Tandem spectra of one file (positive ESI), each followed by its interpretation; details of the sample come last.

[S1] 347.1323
95.0592 60 C5H7N2+
128.0810 48 C5H10N3O+
128.1063 999 C7H14NO+
129.1099 67
132.1013 360 C6H14NO2+
133.1046 26
137.0230 66 C7H5O3+
156.1012 112 C8H14NO2+
174.1125 187
211.1192 73
ID: C16H19N4O5+; most likely C16H18N4O5 as [M+H]+. No structure assigned. Class: Carboxylic acids and derivatives. This scan alone may not settle the call. tR 236 s.
Candidates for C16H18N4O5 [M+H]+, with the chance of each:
- CC1OC(c2cccc(O)c2O)=NC1C(=O)N(O)CCc1c[nH]cn1 25%
- OPV, CC1ON(CCc2cnc[nH]2)C(=O)C1NC(=O)c1cccc(O)c1O 18%
- other 57%

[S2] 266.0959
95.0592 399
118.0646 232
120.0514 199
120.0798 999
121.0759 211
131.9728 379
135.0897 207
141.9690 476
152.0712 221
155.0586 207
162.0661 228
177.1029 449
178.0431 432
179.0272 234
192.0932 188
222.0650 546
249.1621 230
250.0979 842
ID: Formula: undetermined. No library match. tR 240 s.

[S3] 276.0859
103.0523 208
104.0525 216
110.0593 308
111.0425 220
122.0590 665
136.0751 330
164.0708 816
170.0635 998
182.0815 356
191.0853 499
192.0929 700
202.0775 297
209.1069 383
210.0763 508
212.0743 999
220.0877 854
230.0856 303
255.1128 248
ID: Formula: undetermined. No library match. tR 245 s.

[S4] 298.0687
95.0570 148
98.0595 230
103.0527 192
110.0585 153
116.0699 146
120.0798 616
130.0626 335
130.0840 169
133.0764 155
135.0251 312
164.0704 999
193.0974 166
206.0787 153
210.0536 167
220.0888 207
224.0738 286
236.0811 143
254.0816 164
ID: Losses from the precursor: CO2 to 254.0816. By mass alone: 116.0699 C5H10NO2+. Formula: undetermined. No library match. tR 249 s.

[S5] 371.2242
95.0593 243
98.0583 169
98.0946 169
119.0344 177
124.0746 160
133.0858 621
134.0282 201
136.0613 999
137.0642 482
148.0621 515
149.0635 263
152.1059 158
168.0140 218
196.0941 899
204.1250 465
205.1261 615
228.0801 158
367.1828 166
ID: By mass alone: 98.0946 C6H12N+. Formula: undetermined. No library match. tR 250 s.

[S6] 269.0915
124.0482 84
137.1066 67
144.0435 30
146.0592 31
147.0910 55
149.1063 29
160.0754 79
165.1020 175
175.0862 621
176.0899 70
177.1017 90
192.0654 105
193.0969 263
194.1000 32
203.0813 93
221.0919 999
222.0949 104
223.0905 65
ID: Tentative formulas, best first: C12H17N2O3S+ (92% of fragment height). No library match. tR 253 s.

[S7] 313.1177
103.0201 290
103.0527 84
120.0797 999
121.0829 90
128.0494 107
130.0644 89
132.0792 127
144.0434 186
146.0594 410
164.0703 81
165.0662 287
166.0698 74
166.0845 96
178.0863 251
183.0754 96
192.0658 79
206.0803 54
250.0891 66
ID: Tentative formulas, best first: C14H21N2O4S+ (92% of fragment height). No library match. tR 257 s.

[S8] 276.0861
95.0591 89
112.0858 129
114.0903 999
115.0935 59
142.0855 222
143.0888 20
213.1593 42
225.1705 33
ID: Formula: undetermined. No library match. tR 261 s.

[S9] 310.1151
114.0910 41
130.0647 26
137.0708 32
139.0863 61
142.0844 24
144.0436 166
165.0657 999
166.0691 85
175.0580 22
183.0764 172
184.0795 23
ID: Tentative formulas, best first: C10H21N3O6P+ (100% of fragment height). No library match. tR 264 s.

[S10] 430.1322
116.0693 29
133.0867 35
173.1281 25
183.0554 54 C11H7N2O+
225.0766 44
251.0555 56
253.0717 76
279.0515 77
296.0780 999
297.0810 140
298.0822 21
312.1369 20
338.0900 21
412.1253 94 C19H18N5O6+ loss of H2O
430.1358 610 C19H20N5O7+ precursor
ID: [M+H]+ of C19H19N5O7, probably O=c1[nH]c(=O)c2nc(-c3c[nH]c4ccccc34)c(=O)n(CC(O)C(O)C(O)CO)c2[nH]1. Class: Pteridines and derivatives. tR 269 s.
Candidates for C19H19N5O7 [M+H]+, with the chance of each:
- O=c1[nH]c(=O)c2nc(-c3c[nH]c4ccccc34)c(=O)n(CC(O)C(O)C(O)CO)c2[nH]1 73%
- other 27%

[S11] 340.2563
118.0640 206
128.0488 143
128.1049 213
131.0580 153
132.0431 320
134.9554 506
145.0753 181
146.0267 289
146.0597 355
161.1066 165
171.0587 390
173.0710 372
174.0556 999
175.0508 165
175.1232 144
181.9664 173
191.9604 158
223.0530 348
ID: Formula: undetermined. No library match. tR 286 s.

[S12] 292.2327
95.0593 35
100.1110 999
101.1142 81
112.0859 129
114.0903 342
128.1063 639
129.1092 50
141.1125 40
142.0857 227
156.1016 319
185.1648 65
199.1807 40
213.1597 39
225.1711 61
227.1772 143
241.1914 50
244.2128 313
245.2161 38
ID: By mass alone: 100.1110 C6H14N+. Formula: undetermined. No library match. tR 288 s.

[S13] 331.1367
95.0591 999 C5H7N2+
96.0620 69
100.1108 236 C6H14N+
110.0703 135 C5H8N3+
112.0860 600 C5H10N3+
114.0895 99
122.0709 66 C6H8N3+
128.1068 269 C7H14NO+
137.0226 490 C7H5O3+
138.0654 326 C6H8N3O+
138.1022 590 C7H12N3+
139.1039 73
156.1014 83 C8H14NO2+
192.0653 128 C10H10NO3+
193.0608 80 C9H9N2O3+
195.1242 120
287.1149 161 C14H15N4O3+ loss of C2H4O
331.1403 100 C16H19N4O4+ precursor
ID: C16H19N4O4+; most likely C16H18N4O4 as [M+H]+. No structure assigned. Class: Carboxylic acids and derivatives. This scan alone may not settle the call. tR 292 s.
Candidates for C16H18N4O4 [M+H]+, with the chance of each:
- CC1OC(c2cccc(O)c2O)=NC1C(=O)NCCc1cnc[nH]1 14%
- other 86%

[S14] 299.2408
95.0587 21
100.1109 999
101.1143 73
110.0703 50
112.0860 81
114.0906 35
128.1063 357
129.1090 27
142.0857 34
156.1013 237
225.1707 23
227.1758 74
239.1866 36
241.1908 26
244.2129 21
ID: By mass alone: 100.1109 C6H14N+. Tentative formulas, best first: C15H31N4O2+ (84% of fragment height). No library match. tR 300 s.

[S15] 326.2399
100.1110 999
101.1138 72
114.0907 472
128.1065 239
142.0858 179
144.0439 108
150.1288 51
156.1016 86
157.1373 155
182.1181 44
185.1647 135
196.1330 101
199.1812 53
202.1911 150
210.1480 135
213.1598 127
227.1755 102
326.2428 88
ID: By mass alone: 100.1110 C6H14N+. Tentative formulas, best first: C17H32N3O3+ (85% of fragment height). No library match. tR 319 s.

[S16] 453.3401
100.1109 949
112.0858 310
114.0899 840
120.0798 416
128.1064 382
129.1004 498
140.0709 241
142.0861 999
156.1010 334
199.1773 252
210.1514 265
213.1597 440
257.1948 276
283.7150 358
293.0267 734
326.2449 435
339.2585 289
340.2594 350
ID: By mass alone: 100.1109 C6H14N+. Tentative formulas, best first: C24H45N4O4+ (85% of fragment height). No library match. tR 323 s.

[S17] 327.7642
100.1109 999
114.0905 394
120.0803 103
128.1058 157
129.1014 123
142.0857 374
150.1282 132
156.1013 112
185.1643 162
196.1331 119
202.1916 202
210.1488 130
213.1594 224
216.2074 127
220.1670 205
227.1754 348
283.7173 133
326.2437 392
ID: By mass alone: 100.1109 C6H14N+. Formula: undetermined. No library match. tR 324 s.

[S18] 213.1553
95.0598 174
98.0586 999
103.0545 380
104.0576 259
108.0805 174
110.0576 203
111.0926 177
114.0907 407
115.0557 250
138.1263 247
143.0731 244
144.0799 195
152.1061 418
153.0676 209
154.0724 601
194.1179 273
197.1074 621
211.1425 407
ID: Formula: undetermined. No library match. tR 325 s.

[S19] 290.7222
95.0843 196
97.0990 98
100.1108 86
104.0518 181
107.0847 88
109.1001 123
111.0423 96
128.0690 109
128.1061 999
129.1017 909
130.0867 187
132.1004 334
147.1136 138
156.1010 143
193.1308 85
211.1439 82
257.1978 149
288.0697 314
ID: Formula: undetermined. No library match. tR 339 s.

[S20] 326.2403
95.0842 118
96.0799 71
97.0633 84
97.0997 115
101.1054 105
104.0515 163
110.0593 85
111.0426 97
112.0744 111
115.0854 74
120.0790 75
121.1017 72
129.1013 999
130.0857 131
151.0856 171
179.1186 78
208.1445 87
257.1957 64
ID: By mass alone: 121.1017 C9H13+, 115.0854 C5H11N2O+, 101.1054 C5H13N2+, 97.0997 C7H13+. Tentative formulas, best first: C17H32N3O3+ (94% of fragment height). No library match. tR 348 s.

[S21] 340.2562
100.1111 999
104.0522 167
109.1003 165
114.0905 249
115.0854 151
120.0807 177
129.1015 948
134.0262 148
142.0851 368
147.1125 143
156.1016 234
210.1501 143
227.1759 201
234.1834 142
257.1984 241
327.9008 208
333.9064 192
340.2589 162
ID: By mass alone: 115.0854 C5H11N2O+, 100.1111 C6H14N+. Tentative formulas, best first: C18H34N3O3+ (82% of fragment height). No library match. tR 354 s.

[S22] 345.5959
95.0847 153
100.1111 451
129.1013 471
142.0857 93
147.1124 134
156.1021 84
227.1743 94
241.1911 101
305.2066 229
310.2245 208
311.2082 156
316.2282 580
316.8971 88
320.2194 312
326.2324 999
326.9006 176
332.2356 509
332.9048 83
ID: By mass alone: 100.1111 C6H14N+. Formula: undetermined. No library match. tR 362 s.

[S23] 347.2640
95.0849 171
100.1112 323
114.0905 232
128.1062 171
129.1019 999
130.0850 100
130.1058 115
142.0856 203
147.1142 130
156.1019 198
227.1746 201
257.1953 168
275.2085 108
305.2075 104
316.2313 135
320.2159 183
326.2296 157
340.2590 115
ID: By mass alone: 100.1112 C6H14N+. Formula: undetermined. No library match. tR 371 s.

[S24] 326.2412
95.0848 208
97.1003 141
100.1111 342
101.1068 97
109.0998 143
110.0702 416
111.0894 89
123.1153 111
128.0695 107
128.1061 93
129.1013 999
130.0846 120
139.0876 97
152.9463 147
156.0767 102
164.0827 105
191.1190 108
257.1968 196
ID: By mass alone: 139.0876 C7H11N2O+, 101.1068 C5H13N2+, 100.1111 C6H14N+, 97.1003 C7H13+. Tentative formulas, best first: C17H32N3O3+ (88% of fragment height). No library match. tR 378 s.

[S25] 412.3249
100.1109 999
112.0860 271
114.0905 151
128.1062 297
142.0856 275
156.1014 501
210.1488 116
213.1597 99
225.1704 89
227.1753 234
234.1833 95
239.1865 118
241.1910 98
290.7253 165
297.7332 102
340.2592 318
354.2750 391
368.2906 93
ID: By mass alone: 100.1109 C6H14N+. Formula: undetermined. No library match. tR 380 s.

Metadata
Organism: Photorhabdus or Xenorhabdus
Mass spectrometer: impact
Study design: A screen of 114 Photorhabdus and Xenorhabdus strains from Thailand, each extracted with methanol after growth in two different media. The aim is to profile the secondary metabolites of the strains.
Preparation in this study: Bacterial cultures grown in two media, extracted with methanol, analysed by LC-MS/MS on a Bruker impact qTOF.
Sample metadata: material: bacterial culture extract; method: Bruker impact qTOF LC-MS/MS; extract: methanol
Study: PhotoXeno Thai screen
